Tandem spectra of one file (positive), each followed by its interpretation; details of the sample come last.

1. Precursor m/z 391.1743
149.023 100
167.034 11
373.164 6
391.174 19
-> C21H27O7+; most likely C21H26O7 as [M+H]+. No structure assigned. This scan alone may not settle the call. Confidence 0.74. It comes off at 5.7 min.
Peak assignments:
  391.174 C21H27O7+ precursor
  373.164 C21H25O6+ (loss of H2O)
  167.034 C8H7O4+
  149.023 C8H5O3+

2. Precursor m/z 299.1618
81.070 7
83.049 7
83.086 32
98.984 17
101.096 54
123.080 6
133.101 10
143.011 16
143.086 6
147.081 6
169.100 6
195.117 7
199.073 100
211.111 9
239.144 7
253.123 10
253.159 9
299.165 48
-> Likely Bis(2-butoxyethyl) hydrogen phosphate, CCCCOCCOP(=O)(O)OCCOCCCC or a close isomer (C12H27O6P, [M+H]+). Confidence 0.79. It comes off at 6.2 min.
Chance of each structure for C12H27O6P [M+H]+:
  Bis(2-butoxyethyl) hydrogen phosphate, CCCCOCCOP(=O)(O)OCCOCCCC 0.15
  something else 0.85
Peak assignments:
  299.165 C12H28O6P+ precursor
  199.073 C6H16O5P+
  147.081 C10H11O+
  143.086 C11H11+
  143.011 C2H8O5P+
  133.101 C10H13+
  123.080 C8H11O+
  101.096 C6H13O+
  98.984 H4O4P+
  83.086 C6H11+
  83.049 C5H7O+
  81.070 C6H9+

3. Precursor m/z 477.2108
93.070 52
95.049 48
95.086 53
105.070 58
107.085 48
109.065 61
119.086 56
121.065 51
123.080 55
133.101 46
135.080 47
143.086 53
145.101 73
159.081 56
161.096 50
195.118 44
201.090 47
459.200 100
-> Tentative composition C25H33O9+. Confidence 0.82. It comes off at 6.2 min.
Peak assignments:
  459.200 C25H31O8+ (loss of H2O)
  201.090 C13H13O2+
  195.118 C15H15+
  161.096 C11H13O+
  159.081 C11H11O+
  145.101 C11H13+
  143.086 C11H11+
  135.080 C9H11O+
  133.101 C10H13+
  123.080 C8H11O+
  121.065 C8H9O+
  119.086 C9H11+
  109.065 C7H9O+
  107.085 C8H11+
  105.070 C8H9+
  95.086 C7H11+
  95.049 C6H7O+
  93.070 C7H9+

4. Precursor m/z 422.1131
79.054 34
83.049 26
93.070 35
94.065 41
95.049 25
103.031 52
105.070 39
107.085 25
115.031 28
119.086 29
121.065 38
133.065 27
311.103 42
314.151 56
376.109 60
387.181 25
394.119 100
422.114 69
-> Neutral losses: CO to 394.119, CH2O2 to 376.109. Fragments with one fitting formula: 121.065 C8H9O+, 119.086 C9H11+, 107.085 C8H11+, 105.070 C8H9+, 95.049 C6H7O+, 94.065 C6H8N+, 93.070 C7H9+, 83.049 C5H7O+, 79.054 C6H7+. It comes off at 6.0 min.

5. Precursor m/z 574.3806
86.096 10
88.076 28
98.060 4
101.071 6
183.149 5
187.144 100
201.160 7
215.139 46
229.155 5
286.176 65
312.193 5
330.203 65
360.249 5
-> Tentative formulas, best first: C27H52N5O8+, score 0.64. The first would be C27H51N5O8 as [M+H]+. If C27H52N5O8+: peaks explained: 360.249 C17H34N3O5+, 330.203 C15H28N3O5+, 312.193 C15H26N3O4+, 286.176 C13H24N3O4+, 229.155 C11H21N2O3+, 215.139 C10H19N2O3+, 201.160 C10H21N2O2+, 187.144 C9H19N2O2+, 183.149 C10H19N2O+, 101.071 C4H9N2O+, 98.060 C5H8NO+, 88.076 C4H10NO+, 86.096 C5H12N+. It comes off at 6.2 min.

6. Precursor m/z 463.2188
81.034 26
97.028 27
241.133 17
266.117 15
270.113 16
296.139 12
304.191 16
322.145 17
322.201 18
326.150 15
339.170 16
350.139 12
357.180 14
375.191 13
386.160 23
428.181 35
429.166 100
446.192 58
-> Tentative formulas, best first: C22H31N4O7+, score 0.68. If C22H31N4O7+: peaks explained: 446.192 C22H28N3O7+, 428.181 C22H26N3O6+, 386.160 C21H24NO6+, 375.191 C20H27N2O5+, 357.180 C20H25N2O4+, 350.139 C21H20NO4+, 339.170 C20H23N2O3+, 326.150 C18H20N3O3+, 322.201 C18H28NO4+, 322.145 C20H20NO3+, 304.191 C18H26NO3+, 296.139 C17H18N3O2+, 270.113 C16H16NO3+, 266.117 C17H16NO2+, 241.133 C15H17N2O+, 97.028 C5H5O2+, 81.034 C5H5O+. Neutral losses: NH3 to 446.192, H2O + NH3 to 428.181. It comes off at 5.6 min.

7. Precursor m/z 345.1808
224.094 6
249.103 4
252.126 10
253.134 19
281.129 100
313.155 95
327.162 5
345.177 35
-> C19H25N2O4+; most likely C19H24N2O4 as [M+H]+. No structure assigned. Confidence 0.83. It comes off at 5.8 min.
Peak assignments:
  345.177 C19H25N2O4+ precursor
  313.155 C18H21N2O3+ (loss of CH4O)
  281.129 C17H17N2O2+ (loss of C2H8O2)
  253.134 C16H17N2O+ (loss of C3H8O3)
  252.126 C16H16N2O+•
  249.103 C16H13N2O+ (loss of C3H12O3)

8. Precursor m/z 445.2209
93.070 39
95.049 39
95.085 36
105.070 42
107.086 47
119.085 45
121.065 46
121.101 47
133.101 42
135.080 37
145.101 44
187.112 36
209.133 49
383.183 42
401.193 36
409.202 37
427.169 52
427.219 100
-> Tentative composition C25H33O7+. This scan alone may not settle the call. Confidence 0.65. It comes off at 6.7 min.
Peak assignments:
  409.202 C25H29O5+ (loss of 2 H2O)
  209.133 C16H17+
  187.112 C13H15O+
  145.101 C11H13+
  135.080 C9H11O+
  133.101 C10H13+
  121.101 C9H13+
  121.065 C8H9O+
  119.085 C9H11+
  107.086 C8H11+
  105.070 C8H9+
  95.085 C7H11+
  95.049 C6H7O+
  93.070 C7H9+

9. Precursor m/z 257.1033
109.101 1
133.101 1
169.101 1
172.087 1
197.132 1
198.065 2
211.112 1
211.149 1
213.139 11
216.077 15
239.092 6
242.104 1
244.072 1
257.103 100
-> Neutral losses: H2O to 239.092. Fragments with one fitting formula: 172.087 C10H10N3+. It comes off at 6.1 min.

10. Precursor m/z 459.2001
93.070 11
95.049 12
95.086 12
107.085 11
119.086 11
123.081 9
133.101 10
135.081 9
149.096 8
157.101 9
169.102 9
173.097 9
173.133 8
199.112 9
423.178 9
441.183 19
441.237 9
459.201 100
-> Tentative composition C25H31O8+. This scan alone may not settle the call. Confidence 0.75. It comes off at 6.3 min.
Peak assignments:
  459.201 C25H31O8+ precursor
  199.112 C14H15O+
  173.133 C13H17+
  173.097 C12H13O+
  169.102 C13H13+
  157.101 C12H13+
  149.096 C10H13O+
  135.081 C9H11O+
  133.101 C10H13+
  123.081 C8H11O+
  119.086 C9H11+
  107.085 C8H11+
  95.086 C7H11+
  95.049 C6H7O+
  93.070 C7H9+

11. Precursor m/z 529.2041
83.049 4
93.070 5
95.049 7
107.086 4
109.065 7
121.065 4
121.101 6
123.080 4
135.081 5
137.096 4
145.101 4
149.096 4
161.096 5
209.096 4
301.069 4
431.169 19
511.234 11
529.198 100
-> Fragments with one fitting formula: 145.101 C11H13+, 137.096 C9H13O+, 135.081 C9H11O+, 123.080 C8H11O+, 121.101 C9H13+, 121.065 C8H9O+, 109.065 C7H9O+, 107.086 C8H11+, 95.049 C6H7O+, 93.070 C7H9+, 83.049 C5H7O+. It comes off at 6.2 min.

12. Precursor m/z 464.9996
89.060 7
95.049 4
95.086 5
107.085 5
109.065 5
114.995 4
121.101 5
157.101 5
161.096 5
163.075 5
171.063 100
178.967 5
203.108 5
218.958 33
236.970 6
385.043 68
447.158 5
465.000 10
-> Neutral losses: SO3 to 385.043. Fragments with one fitting formula: 121.101 C9H13+, 109.065 C7H9O+, 89.060 C4H9O2+. It comes off at 5.9 min.

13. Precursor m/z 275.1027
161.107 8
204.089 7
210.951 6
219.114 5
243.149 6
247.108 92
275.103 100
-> Tentative composition C14H15N2O4+. Confidence 0.56. It comes off at 5.7 min.
Peak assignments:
  275.103 C14H15N2O4+ precursor
  247.108 C13H15N2O3+ (loss of CO)
  161.107 C10H13N2+

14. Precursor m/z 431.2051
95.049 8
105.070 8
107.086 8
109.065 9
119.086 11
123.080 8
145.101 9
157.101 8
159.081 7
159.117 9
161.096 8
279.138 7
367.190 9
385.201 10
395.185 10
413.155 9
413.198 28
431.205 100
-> C24H31O7+; most likely C24H30O7 as [M+H]+. No structure assigned. Confidence 0.84. It comes off at 6.7 min.
Peak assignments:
  431.205 C24H31O7+ precursor
  395.185 C24H27O5+ (loss of 2 H2O)
  385.201 C23H29O5+ (loss of CH2O2)
  367.190 C23H27O4+ (loss of CH2O2 + H2O)
  279.138 C19H19O2+
  161.096 C11H13O+
  159.117 C12H15+
  159.081 C11H11O+
  157.101 C12H13+
  145.101 C11H13+
  123.080 C8H11O+
  119.086 C9H11+
  109.065 C7H9O+
  107.086 C8H11+
  105.070 C8H9+
  95.049 C6H7O+

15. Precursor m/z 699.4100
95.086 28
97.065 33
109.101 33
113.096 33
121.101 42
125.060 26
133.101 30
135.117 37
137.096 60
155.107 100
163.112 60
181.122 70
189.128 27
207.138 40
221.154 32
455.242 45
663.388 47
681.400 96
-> Tentative composition C40H59O10+. Confidence 0.89. It comes off at 5.8 min.
Peak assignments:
  681.400 C40H57O9+ (loss of H2O)
  663.388 C40H55O8+ (loss of 2 H2O)
  455.242 C27H35O6+
  221.154 C14H21O2+
  207.138 C13H19O2+
  189.128 C13H17O+
  181.122 C11H17O2+
  163.112 C11H15O+
  155.107 C9H15O2+
  137.096 C9H13O+
  135.117 C10H15+
  133.101 C10H13+
  125.060 C7H9O2+
  121.101 C9H13+
  113.096 C7H13O+
  109.101 C8H13+
  97.065 C6H9O+
  95.086 C7H11+

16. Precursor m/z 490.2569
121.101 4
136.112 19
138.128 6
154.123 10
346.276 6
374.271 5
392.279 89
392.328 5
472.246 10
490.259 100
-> Neutral losses: H2O to 472.246, H3PO4 to 392.279. Fragments with one fitting formula: 154.123 C9H16NO+, 138.128 C9H16N+, 136.112 C9H14N+. It comes off at 5.7 min.

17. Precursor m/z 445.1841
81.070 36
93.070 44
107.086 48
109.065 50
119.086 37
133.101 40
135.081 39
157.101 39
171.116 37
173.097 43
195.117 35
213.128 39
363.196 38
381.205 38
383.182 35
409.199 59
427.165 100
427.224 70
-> Fragments with one fitting formula: 171.116 C13H15+, 157.101 C12H13+, 135.081 C9H11O+, 133.101 C10H13+, 119.086 C9H11+, 109.065 C7H9O+, 107.086 C8H11+, 93.070 C7H9+, 81.070 C6H9+. It comes off at 6.6 min.

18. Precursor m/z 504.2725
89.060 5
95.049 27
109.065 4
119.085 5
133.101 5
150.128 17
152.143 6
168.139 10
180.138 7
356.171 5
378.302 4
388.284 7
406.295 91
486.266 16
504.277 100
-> Neutral losses: H3PO4 to 406.295. Fragments with one fitting formula: 168.139 C10H18NO+, 152.143 C10H18N+, 150.128 C10H16N+, 133.101 C10H13+, 119.085 C9H11+, 95.049 C6H7O+, 89.060 C4H9O2+. It comes off at 6.0 min.

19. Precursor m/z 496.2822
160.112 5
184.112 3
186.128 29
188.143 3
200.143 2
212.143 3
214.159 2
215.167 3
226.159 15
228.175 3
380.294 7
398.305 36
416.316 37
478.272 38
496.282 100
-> Tentative formulas, best first: C27H43ClNO5+, score 0.12. Neutral losses: H2O to 478.272, HPO3 to 416.316, H3PO4 to 398.305. Fragments with one fitting formula: 160.112 C11H14N+. It comes off at 5.6 min.

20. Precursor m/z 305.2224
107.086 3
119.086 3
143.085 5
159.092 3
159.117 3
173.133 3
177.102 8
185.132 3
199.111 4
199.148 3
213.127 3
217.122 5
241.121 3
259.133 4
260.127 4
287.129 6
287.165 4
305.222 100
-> Tentative composition C18H29N2O2+. Confidence 0.56. It comes off at 5.8 min.
Chance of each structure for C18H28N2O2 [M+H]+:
  CC12CC(=O)C3C(CCC4CC(O)CCC43C)C1CC(N)=N2 0.19
  CC1CC(=O)C23C(C)C(C(=O)NCCCN)=CC2(C)CCC13 0.03
  something else 0.78
Peak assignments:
  305.222 C18H29N2O2+ precursor
  217.122 C14H17O2+ (loss of C4H12N2)
  213.127 C15H17O+ (loss of C3H12N2O)
  199.148 C15H19+
  185.132 C14H17+
  177.102 C10H13N2O+
  173.133 C13H17+
  159.117 C12H15+
  159.092 C10H11N2+
  143.085 C11H11+
  119.086 C9H11+
  107.086 C8H11+

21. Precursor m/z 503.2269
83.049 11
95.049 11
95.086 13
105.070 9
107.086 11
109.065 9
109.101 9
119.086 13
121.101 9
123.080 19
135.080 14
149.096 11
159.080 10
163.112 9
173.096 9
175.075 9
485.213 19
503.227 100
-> Tentative composition C27H35O9+. Confidence 0.80. It comes off at 6.3 min.
Peak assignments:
  503.227 C27H35O9+ precursor
  175.075 C11H11O2+
  173.096 C12H13O+
  163.112 C11H15O+
  159.080 C11H11O+
  149.096 C10H13O+
  135.080 C9H11O+
  123.080 C8H11O+
  121.101 C9H13+
  119.086 C9H11+
  109.101 C8H13+
  109.065 C7H9O+
  107.086 C8H11+
  105.070 C8H9+
  95.086 C7H11+
  95.049 C6H7O+
  83.049 C5H7O+

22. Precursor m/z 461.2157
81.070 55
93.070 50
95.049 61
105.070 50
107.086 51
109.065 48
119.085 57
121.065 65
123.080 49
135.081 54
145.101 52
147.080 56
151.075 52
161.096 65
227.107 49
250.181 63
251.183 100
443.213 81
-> Tentative composition C25H33O8+. Confidence 0.75. It comes off at 6.1 min.
Peak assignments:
  227.107 C15H15O2+
  161.096 C11H13O+
  151.075 C9H11O2+
  147.080 C10H11O+
  145.101 C11H13+
  135.081 C9H11O+
  123.080 C8H11O+
  121.065 C8H9O+
  119.085 C9H11+
  109.065 C7H9O+
  107.086 C8H11+
  105.070 C8H9+
  95.049 C6H7O+
  93.070 C7H9+
  81.070 C6H9+

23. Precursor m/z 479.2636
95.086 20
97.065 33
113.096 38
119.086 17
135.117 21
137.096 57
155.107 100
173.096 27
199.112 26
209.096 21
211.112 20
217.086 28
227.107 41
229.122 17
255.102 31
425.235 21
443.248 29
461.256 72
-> C26H39O8+; most likely C26H38O8 as [M+H]+. No structure assigned. Confidence 0.85. It comes off at 6.0 min.
Peak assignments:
  255.102 C16H15O3+
  229.122 C15H17O2+
  227.107 C15H15O2+
  217.086 C13H13O3+
  211.112 C15H15O+
  209.096 C15H13O+
  199.112 C14H15O+
  173.096 C12H13O+
  155.107 C9H15O2+
  137.096 C9H13O+
  135.117 C10H15+
  119.086 C9H11+
  113.096 C7H13O+
  97.065 C6H9O+
  95.086 C7H11+

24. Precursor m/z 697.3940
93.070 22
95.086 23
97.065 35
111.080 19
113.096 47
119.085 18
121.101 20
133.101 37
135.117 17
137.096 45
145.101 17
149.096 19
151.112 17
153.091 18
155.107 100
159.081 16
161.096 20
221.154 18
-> Tentative composition C40H57O10+. Confidence 0.72. It comes off at 6.8 min.
Peak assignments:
  221.154 C14H21O2+
  161.096 C11H13O+
  159.081 C11H11O+
  155.107 C9H15O2+
  153.091 C9H13O2+
  151.112 C10H15O+
  149.096 C10H13O+
  145.101 C11H13+
  137.096 C9H13O+
  135.117 C10H15+
  133.101 C10H13+
  121.101 C9H13+
  119.085 C9H11+
  113.096 C7H13O+
  111.080 C7H11O+
  97.065 C6H9O+
  95.086 C7H11+
  93.070 C7H9+

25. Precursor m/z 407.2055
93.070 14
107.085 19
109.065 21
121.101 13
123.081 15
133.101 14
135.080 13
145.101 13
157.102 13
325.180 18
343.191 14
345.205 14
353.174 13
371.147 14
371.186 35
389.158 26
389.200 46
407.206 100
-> C22H31O7+; most likely C22H30O7 as [M+H]+. No structure assigned. Confidence 0.82. It comes off at 6.4 min.
Peak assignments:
  407.206 C22H31O7+ precursor
  371.186 C22H27O5+ (loss of 2 H2O)
  353.174 C22H25O4+ (loss of 3 H2O)
  345.205 C21H29O4+ (loss of CH2O3)
  343.191 C21H27O4+ (loss of CH2O2 + H2O)
  325.180 C21H25O3+ (loss of CH6O4)
  157.102 C12H13+
  145.101 C11H13+
  135.080 C9H11O+
  133.101 C10H13+
  123.081 C8H11O+
  121.101 C9H13+
  109.065 C7H9O+
  107.085 C8H11+
  93.070 C7H9+

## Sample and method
Source given for the study: environmental samples
Mass spectrometer: Q Exactive
Study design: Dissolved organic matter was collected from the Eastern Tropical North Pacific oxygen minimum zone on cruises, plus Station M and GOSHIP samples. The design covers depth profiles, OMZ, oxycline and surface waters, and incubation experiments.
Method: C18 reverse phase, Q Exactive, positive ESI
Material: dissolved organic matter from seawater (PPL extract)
Setting: oxycline
Extract: solid phase extraction (PPL), methanol
Title: Lab ETNP 2017 and 2018
Keywords: DOM, marine metabolomes
Accession: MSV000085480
